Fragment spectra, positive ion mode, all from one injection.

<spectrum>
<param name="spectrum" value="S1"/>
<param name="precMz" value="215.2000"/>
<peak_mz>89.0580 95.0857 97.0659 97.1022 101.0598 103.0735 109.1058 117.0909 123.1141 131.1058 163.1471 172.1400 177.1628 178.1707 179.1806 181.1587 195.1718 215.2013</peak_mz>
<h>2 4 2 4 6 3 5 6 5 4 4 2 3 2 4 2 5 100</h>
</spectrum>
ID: Composition C13H27O2+; not identified further. A better scan would help confirm this. Elutes at 6.6 min.
Ranked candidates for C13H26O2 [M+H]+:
Undecyl acetate, CCCCCCCCCCCOC(C)=O 0.05
methyl 4,6-dimethyldecanoate, CCCCC(C)CC(C)CCC(=O)OC 0.03
not listed 0.92
Peak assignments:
m/z 95.0857 C7H11+ (C6H16O2 lost)
m/z 97.0659 C6H9O+ (C7H18O lost)
m/z 97.1022 C7H13+ (C6H14O2 lost)
m/z 101.0598 C5H9O2+ (C8H18 lost)
m/z 117.0909 C6H13O2+ (C7H14 lost)
m/z 131.1058 C7H15O2+ (C6H12 lost)
m/z 163.1471 C12H19+ (CH8O2 lost)
m/z 179.1806 C13H23+ (2 H2O lost)
m/z 181.1587 C12H21O+ (CH6O lost)
m/z 215.2013 C13H27O2+ precursor

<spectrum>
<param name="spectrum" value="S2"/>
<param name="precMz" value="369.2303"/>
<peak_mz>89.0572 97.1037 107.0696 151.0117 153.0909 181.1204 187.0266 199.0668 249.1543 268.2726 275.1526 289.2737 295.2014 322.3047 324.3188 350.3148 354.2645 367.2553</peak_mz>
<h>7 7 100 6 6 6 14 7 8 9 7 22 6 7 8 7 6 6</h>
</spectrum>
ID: Likely formula C17H36O6S ([M+H]+, ion C17H37O6S+). Class: Organic sulfuric acids and derivatives. A better scan would help confirm this. Elutes at 6.3 min.
Ranked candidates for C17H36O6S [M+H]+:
2-(2-tridecoxyethoxy)ethyl hydrogen sulfate, CCCCCCCCCCCCCOCCOCCOS(=O)(=O)O 0.33
2-(2-tridecan-2-yloxyethoxy)ethyl hydrogen sulfate, CCCCCCCCCCCC(C)OCCOCCOS(=O)(=O)O 0.09
not listed 0.58
Peak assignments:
m/z 107.0696 C4H11O3+
m/z 153.0909 C9H13O2+
m/z 187.0266 C4H11O6S+ (C13H26 lost)
m/z 249.1543 C12H25O3S+ (C5H12O3 lost)
m/z 289.2737 C17H37O3+ (SO3 lost)

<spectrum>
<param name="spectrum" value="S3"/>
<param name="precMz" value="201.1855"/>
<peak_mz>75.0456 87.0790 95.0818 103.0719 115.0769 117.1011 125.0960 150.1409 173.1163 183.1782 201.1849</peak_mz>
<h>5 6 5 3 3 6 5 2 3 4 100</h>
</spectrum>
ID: Tentative composition C12H25O2+. Elutes at 6.3 min.

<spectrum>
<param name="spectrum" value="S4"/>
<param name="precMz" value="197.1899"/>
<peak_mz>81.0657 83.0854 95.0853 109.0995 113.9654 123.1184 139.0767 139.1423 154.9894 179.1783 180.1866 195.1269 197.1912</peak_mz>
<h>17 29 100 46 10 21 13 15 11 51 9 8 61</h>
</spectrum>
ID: Composition C13H25O+; not identified further. A better scan would help confirm this. Elutes at 6.6 min.
Peak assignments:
m/z 83.0854 C6H11+ (C7H14O lost)
m/z 95.0853 C7H11+ (C6H14O lost)
m/z 179.1783 C13H23+ (H2O lost)
m/z 197.1912 C13H25O+ precursor

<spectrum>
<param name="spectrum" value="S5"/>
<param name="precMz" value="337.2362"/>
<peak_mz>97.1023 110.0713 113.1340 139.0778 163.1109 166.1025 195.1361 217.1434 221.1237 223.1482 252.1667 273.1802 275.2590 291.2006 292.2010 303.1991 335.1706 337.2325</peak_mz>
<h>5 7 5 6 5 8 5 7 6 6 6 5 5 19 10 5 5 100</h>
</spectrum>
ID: Tentative composition C18H34NaO4+. This ion alone may not settle the call. Elutes at 6.4 min.

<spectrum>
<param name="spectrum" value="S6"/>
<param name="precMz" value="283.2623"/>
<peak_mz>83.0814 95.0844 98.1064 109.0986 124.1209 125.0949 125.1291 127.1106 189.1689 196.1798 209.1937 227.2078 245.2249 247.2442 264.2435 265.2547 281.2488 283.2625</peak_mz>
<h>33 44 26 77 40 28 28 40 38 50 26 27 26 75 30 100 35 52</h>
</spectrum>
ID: Composition C18H35O2+; not identified further. Some main peaks are unassigned, so the spectrum may be mixed. Elutes at 6.5 min.

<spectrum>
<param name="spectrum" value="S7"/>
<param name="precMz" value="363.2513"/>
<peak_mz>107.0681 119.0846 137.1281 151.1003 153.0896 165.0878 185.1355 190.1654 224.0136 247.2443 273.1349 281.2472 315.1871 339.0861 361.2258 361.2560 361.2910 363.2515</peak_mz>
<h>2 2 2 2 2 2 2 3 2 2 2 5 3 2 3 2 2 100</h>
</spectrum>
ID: Tentative composition C22H35O4+. A better scan would help confirm this. Elutes at 6.5 min.

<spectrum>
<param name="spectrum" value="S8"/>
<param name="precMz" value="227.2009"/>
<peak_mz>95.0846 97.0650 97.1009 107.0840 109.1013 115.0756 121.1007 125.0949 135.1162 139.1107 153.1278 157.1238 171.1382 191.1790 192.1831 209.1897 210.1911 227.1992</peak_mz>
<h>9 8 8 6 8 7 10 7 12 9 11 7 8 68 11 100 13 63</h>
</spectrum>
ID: Tentatively delta-Tetradecalactone, CCCCCCCCCC1CCCC(=O)O1 or a related isomer (C14H26O2, [M+H]+). Class: Lactones. Elutes at 6.5 min.
Ranked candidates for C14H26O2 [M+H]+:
delta-Tetradecalactone, CCCCCCCCCC1CCCC(=O)O1 0.36
gamma-Tetradecalactone, CCCCCCCCCCC1CCC(=O)O1 0.07
8-heptyloxocan-2-one, CCCCCCCC1CCCCCC(=O)O1 0.04
not listed 0.53
Peak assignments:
m/z 95.0846 C7H11+ (C7H16O2 lost)
m/z 97.0650 C6H9O+ (C8H18O lost)
m/z 97.1009 C7H13+ (C7H14O2 lost)
m/z 109.1013 C8H13+ (C6H14O2 lost)
m/z 115.0756 C6H11O2+ (C8H16 lost)
m/z 121.1007 C9H13+ (C5H14O2 lost)
m/z 139.1107 C9H15O+ (C5H12O lost)
m/z 153.1278 C10H17O+ (C4H10O lost)
m/z 157.1238 C9H17O2+ (C5H10 lost)
m/z 171.1382 C10H19O2+ (C4H8 lost)
m/z 191.1790 C14H23+ (2 H2O lost)
m/z 209.1897 C14H25O+ (H2O lost)
m/z 227.1992 C14H27O2+ precursor

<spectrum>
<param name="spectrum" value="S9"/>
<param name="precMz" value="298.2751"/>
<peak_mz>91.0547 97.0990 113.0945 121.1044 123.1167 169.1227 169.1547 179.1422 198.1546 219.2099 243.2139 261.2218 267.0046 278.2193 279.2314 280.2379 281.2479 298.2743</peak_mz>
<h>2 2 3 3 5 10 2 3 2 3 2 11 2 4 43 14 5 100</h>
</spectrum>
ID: Tentative composition C18H36NO2+. Elutes at 6.4 min.

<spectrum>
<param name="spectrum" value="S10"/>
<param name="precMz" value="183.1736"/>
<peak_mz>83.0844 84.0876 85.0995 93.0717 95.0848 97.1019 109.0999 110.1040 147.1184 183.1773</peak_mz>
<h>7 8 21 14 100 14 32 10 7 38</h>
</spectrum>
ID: Likely formula C12H24O2 ([M+H-H2O]+, ion C12H23O+). A better scan would help confirm this. Elutes at 6.3 min.
Ranked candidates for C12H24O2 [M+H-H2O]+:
Dodecanoic acid, CCCCCCCCCCCC(=O)O 0.23
not listed 0.77
Peak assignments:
m/z 83.0844 C6H11+ (C6H12O lost)
m/z 95.0848 C7H11+ (C5H12O lost)
m/z 97.1019 C7H13+ (C5H10O lost)

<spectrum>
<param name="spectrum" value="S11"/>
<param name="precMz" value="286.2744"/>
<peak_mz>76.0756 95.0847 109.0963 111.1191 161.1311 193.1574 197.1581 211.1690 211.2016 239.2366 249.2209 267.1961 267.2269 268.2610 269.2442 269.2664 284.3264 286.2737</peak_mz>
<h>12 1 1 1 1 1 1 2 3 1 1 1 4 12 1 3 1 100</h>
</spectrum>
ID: Likely formula C17H35NO2 ([M+H]+, ion C17H36NO2+). Elutes at 6.3 min.

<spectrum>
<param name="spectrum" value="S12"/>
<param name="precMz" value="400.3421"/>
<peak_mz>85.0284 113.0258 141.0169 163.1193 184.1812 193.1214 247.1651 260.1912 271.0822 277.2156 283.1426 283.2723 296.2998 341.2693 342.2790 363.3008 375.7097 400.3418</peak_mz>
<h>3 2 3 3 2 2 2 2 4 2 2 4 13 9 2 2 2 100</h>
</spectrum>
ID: Tentative composition C23H46NO4+. Elutes at 6.3 min.

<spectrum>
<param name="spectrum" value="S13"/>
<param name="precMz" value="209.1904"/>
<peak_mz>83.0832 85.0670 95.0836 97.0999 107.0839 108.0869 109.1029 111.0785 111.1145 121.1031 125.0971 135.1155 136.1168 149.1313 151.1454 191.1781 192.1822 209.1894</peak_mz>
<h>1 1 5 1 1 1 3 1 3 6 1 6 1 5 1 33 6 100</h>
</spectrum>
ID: Composition C14H25O+; not identified further. A better scan would help confirm this. Elutes at 6.6 min.

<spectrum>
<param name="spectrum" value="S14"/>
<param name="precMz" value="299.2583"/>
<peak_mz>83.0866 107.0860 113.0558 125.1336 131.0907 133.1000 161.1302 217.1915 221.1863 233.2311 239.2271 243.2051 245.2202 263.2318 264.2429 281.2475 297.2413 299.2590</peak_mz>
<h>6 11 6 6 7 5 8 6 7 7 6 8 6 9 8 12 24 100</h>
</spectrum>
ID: Composition C18H35O3+; not identified further. Elutes at 6.6 min.

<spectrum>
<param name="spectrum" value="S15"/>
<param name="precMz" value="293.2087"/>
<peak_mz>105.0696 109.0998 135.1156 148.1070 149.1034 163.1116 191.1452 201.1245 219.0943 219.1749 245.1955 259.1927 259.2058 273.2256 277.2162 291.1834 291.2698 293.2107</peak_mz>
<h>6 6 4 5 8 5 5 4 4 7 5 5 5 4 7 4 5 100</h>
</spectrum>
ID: Tentative composition C18H29O3+. A better scan would help confirm this. Elutes at 6.6 min.

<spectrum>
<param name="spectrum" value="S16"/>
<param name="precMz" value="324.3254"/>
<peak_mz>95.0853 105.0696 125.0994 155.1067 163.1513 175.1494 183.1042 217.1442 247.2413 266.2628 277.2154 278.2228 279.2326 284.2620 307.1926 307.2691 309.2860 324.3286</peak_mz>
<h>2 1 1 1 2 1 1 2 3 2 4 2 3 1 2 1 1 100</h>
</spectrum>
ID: Tentative composition C21H42NO+. A better scan would help confirm this. Elutes at 6.4 min.

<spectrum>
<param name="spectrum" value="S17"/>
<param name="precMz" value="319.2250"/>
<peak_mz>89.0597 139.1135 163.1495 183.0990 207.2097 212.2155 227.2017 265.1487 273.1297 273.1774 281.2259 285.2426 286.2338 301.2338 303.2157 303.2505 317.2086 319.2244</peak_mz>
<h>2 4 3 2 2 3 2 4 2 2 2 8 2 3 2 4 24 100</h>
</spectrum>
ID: Tentative composition C20H31O3+. A better scan would help confirm this. Elutes at 6.6 min.

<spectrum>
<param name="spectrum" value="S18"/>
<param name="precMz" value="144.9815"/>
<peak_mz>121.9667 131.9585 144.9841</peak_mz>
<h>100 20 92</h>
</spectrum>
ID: Tentative composition C5H2N2NaS+. A better scan would help confirm this. Some main peaks are unassigned, so the spectrum may be mixed. Elutes at 6.4 min.

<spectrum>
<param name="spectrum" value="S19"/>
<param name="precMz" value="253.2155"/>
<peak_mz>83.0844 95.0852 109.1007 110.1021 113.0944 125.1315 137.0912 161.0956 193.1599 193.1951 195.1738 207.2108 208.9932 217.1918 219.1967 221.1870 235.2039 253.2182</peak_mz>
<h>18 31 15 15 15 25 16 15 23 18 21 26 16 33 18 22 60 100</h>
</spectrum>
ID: Composition C16H29O2+; not identified further. Elutes at 6.3 min.

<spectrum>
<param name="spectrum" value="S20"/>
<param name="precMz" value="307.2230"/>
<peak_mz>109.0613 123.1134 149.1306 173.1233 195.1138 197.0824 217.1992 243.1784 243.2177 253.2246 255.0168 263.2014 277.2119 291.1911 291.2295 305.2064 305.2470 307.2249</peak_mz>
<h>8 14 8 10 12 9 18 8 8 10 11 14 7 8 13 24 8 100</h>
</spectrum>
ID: Composition C17H32NaO3+; not identified further. This ion alone may not settle the call. Elutes at 6.3 min.

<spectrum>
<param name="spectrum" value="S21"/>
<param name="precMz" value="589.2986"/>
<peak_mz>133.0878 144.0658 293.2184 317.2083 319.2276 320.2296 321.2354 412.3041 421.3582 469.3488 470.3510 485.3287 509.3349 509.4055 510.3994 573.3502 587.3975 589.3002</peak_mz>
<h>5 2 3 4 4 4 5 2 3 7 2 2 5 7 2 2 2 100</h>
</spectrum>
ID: Precursor loses HPO3 to 509.3349. Low-mass fragments fit 144.0658 C6H10NO3+. No confident formula. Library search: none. Elutes at 6.6 min.

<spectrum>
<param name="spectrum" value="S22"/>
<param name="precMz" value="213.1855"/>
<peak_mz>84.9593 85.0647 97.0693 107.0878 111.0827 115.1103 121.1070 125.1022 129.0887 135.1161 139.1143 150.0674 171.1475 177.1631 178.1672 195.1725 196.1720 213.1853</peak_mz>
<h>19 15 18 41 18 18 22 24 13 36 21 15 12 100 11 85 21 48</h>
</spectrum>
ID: Composition C13H25O2+; not identified further. A better scan would help confirm this. Elutes at 6.2 min.

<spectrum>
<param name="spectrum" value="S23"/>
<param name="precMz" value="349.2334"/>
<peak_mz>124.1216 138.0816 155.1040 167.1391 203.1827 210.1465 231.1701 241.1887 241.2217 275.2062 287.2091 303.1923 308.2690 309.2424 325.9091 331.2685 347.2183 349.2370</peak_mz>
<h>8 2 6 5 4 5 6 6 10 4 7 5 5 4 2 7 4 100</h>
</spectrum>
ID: Tentative composition C21H33O4+. A better scan would help confirm this. Elutes at 6.3 min.

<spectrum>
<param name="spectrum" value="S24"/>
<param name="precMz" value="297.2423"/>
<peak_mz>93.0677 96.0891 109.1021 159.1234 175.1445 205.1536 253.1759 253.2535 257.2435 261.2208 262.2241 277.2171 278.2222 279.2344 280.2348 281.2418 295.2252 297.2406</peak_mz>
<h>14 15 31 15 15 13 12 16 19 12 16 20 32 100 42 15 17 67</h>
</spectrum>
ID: Composition C18H33O3+; not identified further. Elutes at 6.4 min.

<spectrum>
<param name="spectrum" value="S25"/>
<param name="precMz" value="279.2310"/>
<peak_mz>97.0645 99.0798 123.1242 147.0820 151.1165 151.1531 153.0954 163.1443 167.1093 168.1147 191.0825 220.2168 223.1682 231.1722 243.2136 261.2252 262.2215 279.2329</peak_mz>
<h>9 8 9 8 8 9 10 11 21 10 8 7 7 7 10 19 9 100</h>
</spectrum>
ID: Composition C18H31O2+; not identified further. Elutes at 6.4 min.

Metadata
Sample origin: Homo sapiens
Acquired on: maXis
Preparation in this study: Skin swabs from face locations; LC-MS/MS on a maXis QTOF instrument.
This injection: time: day 14, 24 hours after use; material: facial skin swab; treatment: Colgate facial cleanser
Study: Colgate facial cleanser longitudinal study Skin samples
